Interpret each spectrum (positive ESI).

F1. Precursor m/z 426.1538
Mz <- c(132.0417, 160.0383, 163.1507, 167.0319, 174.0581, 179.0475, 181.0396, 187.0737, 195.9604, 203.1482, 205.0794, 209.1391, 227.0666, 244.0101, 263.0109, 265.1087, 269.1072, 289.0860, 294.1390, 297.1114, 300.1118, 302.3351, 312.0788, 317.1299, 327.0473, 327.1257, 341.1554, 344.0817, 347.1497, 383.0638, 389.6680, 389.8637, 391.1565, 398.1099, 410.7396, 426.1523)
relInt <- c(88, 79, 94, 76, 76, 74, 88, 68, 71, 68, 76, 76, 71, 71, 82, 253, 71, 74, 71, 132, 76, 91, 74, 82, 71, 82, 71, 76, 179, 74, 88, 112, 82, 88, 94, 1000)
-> Tentative composition C21H25NNaO7+. Another ion of the same compound would help confirm this. RT = 2.7 min

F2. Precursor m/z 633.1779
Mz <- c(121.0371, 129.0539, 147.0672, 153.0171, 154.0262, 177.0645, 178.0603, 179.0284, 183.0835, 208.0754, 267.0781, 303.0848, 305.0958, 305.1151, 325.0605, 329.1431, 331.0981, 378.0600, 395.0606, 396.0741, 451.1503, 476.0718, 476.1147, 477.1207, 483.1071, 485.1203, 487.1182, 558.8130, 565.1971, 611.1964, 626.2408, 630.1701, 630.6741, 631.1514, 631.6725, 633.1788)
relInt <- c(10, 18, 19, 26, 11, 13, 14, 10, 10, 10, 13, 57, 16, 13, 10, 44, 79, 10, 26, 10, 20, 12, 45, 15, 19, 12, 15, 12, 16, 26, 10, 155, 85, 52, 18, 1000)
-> Tentative composition C28H34NaO15+. Confidence 0.73. RT = 2.8 min.
Assigned peaks: 153.0171 = C5H6NaO4+ | 267.0781 = C18H12NaO+ | 305.1151 = C18H18NaO3+ | 329.1431 = C12H25O10+ | 487.1182 = C22H24NaO11+ | 565.1971 = C27H33O13+ (loss of CHNaO2) | 633.1788 = C28H34NaO15+ (precursor)

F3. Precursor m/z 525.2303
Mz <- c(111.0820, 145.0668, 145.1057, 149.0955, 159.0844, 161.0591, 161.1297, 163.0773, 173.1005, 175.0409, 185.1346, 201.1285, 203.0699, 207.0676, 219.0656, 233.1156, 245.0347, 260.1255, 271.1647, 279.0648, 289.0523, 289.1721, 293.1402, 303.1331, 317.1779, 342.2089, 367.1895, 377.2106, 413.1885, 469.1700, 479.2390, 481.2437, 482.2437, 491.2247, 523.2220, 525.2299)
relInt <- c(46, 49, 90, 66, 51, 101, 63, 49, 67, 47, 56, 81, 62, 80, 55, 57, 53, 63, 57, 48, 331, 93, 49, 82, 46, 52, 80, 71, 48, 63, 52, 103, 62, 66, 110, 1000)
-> Tentative composition C24H38NaO11+. Confidence 0.60. RT = 2.8 min.
Assigned peaks: 111.0820 = C7H11O+ | 163.0773 = C10H11O2+ | 175.0409 = C10H7O3+ | 185.1346 = C14H17+ | 201.1285 = C14H17O+ | 207.0676 = C11H11O4+ | 219.0656 = C12H11O4+ | 289.0523 = C9H14NaO9+ | 293.1402 = C16H21O5+ | 317.1779 = C19H25O4+ | 469.1700 = C20H30NaO11+ (loss of C4H8) | 481.2437 = C23H38NaO9+ (loss of CO2) | 525.2299 = C24H38NaO11+ (precursor)

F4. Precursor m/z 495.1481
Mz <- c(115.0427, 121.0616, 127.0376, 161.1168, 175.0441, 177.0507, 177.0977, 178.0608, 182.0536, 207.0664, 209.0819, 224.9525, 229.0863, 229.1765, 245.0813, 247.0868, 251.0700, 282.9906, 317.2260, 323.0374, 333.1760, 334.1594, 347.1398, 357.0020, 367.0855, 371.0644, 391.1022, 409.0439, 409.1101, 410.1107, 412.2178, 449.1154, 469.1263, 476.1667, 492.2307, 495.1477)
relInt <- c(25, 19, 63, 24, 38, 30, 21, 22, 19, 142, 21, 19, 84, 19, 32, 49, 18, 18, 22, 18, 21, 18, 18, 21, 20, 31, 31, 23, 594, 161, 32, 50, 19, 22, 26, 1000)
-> Tentative composition C21H28NaO12+. Confidence 0.60. RT = 2.8 min.
Structure candidates for C21H28O12 [M+Na]+, most likely first: COc1cc(C=CC(=O)OCC2OC(OC(C)(C)C(=O)O)C(O)C(O)C2O)cc(OC)c1O: 18% | other: 82%
Assigned peaks: 127.0376 = C4H8NaO3+ | 161.1168 = C8H17O3+ | 207.0664 = C11H11O4+ | 229.0863 = C14H13O3+ | 371.0644 = C15H15O11+ | 409.1101 = C17H22NaO10+ (loss of C4H6O2)

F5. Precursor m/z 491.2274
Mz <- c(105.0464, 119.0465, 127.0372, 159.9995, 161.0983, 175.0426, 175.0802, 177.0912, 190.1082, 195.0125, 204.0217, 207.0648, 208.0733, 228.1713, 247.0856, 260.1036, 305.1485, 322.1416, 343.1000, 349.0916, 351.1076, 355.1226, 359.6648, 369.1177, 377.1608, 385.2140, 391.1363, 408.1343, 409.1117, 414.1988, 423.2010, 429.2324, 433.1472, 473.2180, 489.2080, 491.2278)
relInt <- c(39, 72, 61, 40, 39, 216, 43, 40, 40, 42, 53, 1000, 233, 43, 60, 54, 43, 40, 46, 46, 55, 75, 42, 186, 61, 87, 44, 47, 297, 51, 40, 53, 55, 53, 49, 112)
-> Tentative composition C26H35O9+. A better scan would help confirm this. Confidence 0.79. RT = 2.8 min.
Assigned peaks: 177.0912 = C11H13O2+ | 195.0125 = C5H7O8+ | 207.0648 = C11H11O4+ | 343.1000 = C15H19O9+ | 349.0916 = C17H17O8+ | 351.1076 = C17H19O8+ | 369.1177 = C17H21O9+ | 377.1608 = C20H25O7+ | 391.1363 = C20H23O8+ | 423.2010 = C22H31O8+ (loss of C4H4O) | 433.1472 = C22H25O9+ (loss of C4H10) | 473.2180 = C26H33O8+ (loss of H2O) | 491.2278 = C26H35O9+ (precursor)

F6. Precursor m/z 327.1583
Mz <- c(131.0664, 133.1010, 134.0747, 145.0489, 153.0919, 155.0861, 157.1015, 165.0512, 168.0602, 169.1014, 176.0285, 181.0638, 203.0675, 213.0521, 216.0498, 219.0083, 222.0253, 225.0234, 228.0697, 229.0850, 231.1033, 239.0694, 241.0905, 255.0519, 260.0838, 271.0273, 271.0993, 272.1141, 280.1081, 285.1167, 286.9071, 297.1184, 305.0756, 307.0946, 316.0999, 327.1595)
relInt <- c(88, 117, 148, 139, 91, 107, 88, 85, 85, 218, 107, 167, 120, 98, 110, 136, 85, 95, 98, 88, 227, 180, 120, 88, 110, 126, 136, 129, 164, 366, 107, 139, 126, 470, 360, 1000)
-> Tentative composition C20H23O4+. Much of the strong signal is not assigned to this ion. RT = 2.8 min

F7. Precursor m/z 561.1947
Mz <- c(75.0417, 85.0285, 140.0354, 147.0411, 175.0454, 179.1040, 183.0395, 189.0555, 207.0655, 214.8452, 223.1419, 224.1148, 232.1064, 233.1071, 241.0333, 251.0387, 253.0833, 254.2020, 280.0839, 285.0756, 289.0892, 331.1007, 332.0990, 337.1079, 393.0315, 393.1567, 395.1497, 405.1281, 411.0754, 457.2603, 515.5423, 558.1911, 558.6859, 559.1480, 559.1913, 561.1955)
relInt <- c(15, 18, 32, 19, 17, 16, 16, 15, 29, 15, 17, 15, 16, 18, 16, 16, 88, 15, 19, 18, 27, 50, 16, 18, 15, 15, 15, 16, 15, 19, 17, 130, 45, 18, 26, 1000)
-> Tentative composition C26H34NaO12+. RT = 2.8 min

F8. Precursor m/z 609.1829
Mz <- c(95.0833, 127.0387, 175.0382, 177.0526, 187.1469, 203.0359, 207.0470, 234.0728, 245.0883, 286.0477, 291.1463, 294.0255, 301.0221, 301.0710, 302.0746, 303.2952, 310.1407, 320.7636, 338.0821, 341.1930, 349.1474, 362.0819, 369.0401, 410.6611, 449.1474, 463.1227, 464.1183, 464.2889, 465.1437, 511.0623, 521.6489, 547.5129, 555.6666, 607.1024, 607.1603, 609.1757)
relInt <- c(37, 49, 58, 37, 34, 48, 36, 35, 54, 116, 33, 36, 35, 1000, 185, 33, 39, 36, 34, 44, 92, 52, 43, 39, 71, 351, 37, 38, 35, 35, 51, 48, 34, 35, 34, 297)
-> Likely Diosmin, COc1ccc(-c2cc(=O)c3c(O)cc(OC4OC(COC5OC(C)C(O)C(O)C5O)C(O)C(O)C4O)cc3o2)cc1O or a close isomer (C28H32O15, [M+H]+). Confidence 0.80. RT = 2.9 min.
Structure candidates, most likely first: Diosmin, COc1ccc(-c2cc(=O)c3c(O)cc(OC4OC(COC5OC(C)C(O)C(O)C5O)C(O)C(O)C4O)cc3o2)cc1O as [M+H]+: 44% | Diosmetin-7-O-neohesperidoside, COc1ccc(-c2cc(=O)c3c(O)cc(OC4OC(CO)C(O)C(O)C4OC4OC(C)C(O)C(O)C4O)cc3o2)cc1O as [M+H]+: 5% | COc1ccc(-c2oc3cc(OC4OC(CO)C(O)C(O)C4OC4OC(C)C(O)C(O)C4O)cc(O)c3c(=O)c2O)cc1 as [M+H]+: 4% | COc1cc(-c2[o+]c3cc(O)cc(O)c3cc2OC2OC(COC3OC(C)C(O)C(O)C3O)C(O)C(O)C2O)ccc1O as [M]+: 3% | other: 44%
Assigned peaks: 127.0387 = C6H7O3+ | 175.0382 = C10H7O3+ | 203.0359 = C11H7O4+ | 245.0883 = C7H17O9+ | 301.0710 = C16H13O6+ | 341.1930 = C25H25O+ | 463.1227 = C22H23O11+ | 609.1757 = C28H33O15+ (precursor)

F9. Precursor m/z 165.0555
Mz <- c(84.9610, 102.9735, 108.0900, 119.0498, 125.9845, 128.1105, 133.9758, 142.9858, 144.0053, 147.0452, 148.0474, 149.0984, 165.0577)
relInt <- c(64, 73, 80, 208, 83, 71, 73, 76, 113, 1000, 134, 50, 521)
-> Tentative formulas, best first: C9H9O3+ 0.90. If right, neutral C9H8O3, [M+H]+. If C9H9O3+: assigned ions: 147.0452 C9H7O2+, 119.0498 C8H7O+. Losses from the precursor: H2O to 147.0452, CH2O2 to 119.0498. RT = 2.9 min

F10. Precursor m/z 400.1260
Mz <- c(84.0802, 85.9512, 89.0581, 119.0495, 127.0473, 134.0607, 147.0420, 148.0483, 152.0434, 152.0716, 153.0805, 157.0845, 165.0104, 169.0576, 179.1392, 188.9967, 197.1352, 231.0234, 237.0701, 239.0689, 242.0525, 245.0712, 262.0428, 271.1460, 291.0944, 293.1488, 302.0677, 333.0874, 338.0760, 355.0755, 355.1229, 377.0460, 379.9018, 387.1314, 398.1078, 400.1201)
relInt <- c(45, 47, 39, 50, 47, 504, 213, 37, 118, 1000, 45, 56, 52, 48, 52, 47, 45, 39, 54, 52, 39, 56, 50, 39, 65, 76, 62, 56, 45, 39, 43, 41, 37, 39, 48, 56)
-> Likely formula C17H21NO10 ([M+H]+, ion C17H22NO10+). A better scan would help confirm this. Confidence 0.89. RT = 2.9 min.
Structure candidates for C17H21NO10 [M+H]+, most likely first: CNc1ccccc1C(=O)OC1OC(COC(=O)CC(=O)O)C(O)C(O)C1O (in silico): 11% | other: 89%
Assigned peaks: 84.0802 = C5H10N+ | 119.0495 = C8H7O+ | 134.0607 = C8H8NO+ | 152.0716 = C8H10NO2+ | 239.0689 = C15H11O3+ | 302.0677 = C15H12NO6+ (loss of C2H10O4) | 400.1201 = C17H22NO10+ (precursor)

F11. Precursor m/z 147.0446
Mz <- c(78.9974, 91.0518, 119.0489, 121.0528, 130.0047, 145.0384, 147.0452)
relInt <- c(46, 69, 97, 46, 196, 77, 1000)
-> Composition C9H7O2+; not identified further. A better scan would help confirm this. RT = 2.9 min

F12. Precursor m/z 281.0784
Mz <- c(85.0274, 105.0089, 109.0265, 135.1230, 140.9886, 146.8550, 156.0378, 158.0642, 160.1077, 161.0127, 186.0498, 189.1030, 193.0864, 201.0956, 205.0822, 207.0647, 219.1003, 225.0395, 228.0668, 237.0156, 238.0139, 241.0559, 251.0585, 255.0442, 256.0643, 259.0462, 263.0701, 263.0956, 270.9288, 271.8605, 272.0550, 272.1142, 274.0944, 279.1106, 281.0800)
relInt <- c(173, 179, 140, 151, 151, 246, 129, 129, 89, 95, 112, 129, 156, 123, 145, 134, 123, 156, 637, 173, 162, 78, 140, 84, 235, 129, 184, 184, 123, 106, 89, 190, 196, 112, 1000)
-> Composition C15H14NaO4+; not identified further. Another ion of the same compound would help confirm this. Much of the strong signal is not assigned to this ion. RT = 2.9 min

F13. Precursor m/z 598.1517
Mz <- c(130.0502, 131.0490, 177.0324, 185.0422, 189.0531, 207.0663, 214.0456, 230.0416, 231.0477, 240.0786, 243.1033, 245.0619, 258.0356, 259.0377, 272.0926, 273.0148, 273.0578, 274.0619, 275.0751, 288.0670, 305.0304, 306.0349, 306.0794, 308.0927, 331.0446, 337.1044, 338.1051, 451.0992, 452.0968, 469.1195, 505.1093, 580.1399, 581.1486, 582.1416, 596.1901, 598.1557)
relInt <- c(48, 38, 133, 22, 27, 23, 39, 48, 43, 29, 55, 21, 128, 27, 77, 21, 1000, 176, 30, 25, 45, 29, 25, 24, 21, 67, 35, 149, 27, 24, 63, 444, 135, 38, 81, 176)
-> Tentative formulas, best first: C27H29NNaO13+ 0.65; C33H28NO8S+ 0.26. If right, neutral C27H29NO13, [M+Na]+. If C27H29NNaO13+: fragment formulas: 580.1399 C27H27NNaO12+, 505.1093 C25H22NaO10+, 451.0992 C22H20NaO9+, 337.1044 C18H18NaO5+, 272.0926 C15H14NO4+, 243.1033 C15H15O3+, 231.0477 C7H12NaO7+, 230.0416 C10H9NNaO4+, 130.0502 C5H8NO3+. Losses from the precursor: H2O to 580.1399. RT = 3.0 min

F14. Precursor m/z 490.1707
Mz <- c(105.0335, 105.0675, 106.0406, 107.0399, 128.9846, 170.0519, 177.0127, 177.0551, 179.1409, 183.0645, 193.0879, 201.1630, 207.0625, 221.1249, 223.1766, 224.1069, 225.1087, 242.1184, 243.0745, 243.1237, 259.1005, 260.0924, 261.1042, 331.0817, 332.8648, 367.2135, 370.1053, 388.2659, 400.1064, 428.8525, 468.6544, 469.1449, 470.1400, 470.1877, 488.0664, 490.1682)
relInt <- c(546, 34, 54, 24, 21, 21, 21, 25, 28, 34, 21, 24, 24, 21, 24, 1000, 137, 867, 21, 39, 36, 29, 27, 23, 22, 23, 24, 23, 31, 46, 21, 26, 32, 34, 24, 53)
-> Likely formula C24H27NO10 ([M+H]+, ion C24H28NO10+). Confidence 0.75. RT = 3.0 min.
Structure candidates for C24H27NO10 [M+H]+, most likely first: O=C(O)CC(=O)OCC1OC(OC(CNC(=O)c2ccccc2)c2ccccc2)C(O)C(O)C1O (in silico): 19% | other: 81%
Assigned peaks: 105.0335 = C7H5O+ | 224.1069 = C15H14NO+ | 242.1184 = C15H16NO2+ | 490.1682 = C24H28NO10+ (precursor)

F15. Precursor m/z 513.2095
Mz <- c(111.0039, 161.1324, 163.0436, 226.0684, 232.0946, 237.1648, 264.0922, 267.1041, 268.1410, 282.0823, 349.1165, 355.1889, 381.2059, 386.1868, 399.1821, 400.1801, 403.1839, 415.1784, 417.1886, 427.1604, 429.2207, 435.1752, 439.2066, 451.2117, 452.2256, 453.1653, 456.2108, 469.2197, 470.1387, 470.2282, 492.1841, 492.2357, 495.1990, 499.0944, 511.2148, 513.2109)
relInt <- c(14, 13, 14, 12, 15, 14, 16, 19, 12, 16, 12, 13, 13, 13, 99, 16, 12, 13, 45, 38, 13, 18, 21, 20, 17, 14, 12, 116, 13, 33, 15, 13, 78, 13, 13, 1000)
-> Tentative composition C26H34NaO9+. Confidence 0.81. RT = 3.0 min.
Assigned peaks: 161.1324 = C12H17+ | 237.1648 = C18H21+ | 267.1041 = C17H15O3+ | 415.1784 = C23H27O7+ (loss of C3H7NaO2) | 435.1752 = C24H28NaO6+ (loss of C2H6O3) | 439.2066 = C24H32NaO6+ (loss of C2H2O3) | 451.2117 = C25H32NaO6+ (loss of CH2O3) | 469.2197 = C25H34NaO7+ (loss of CO2) | 495.1990 = C26H32NaO8+ (loss of H2O) | 513.2109 = C26H34NaO9+ (precursor)

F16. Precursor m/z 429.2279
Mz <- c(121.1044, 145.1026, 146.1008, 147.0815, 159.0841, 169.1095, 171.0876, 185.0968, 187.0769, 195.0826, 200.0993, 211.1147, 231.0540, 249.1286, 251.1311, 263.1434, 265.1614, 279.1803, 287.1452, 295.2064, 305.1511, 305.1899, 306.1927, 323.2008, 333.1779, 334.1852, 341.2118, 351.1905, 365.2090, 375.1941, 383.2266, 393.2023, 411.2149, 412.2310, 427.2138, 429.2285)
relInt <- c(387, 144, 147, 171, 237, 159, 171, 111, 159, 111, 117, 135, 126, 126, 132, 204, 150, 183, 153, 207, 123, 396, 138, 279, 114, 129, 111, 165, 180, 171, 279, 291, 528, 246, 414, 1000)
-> Tentative composition C25H33O6+. RT = 3.1 min

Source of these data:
Organism: Citrus sinensis
Instrument: maXis 4G
Preparation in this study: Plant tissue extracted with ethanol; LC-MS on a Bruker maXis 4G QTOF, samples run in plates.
Material: Roots
Strain: Hamlin
Hlb disease rating: 3
Genotype: rootstock: Swingle
Data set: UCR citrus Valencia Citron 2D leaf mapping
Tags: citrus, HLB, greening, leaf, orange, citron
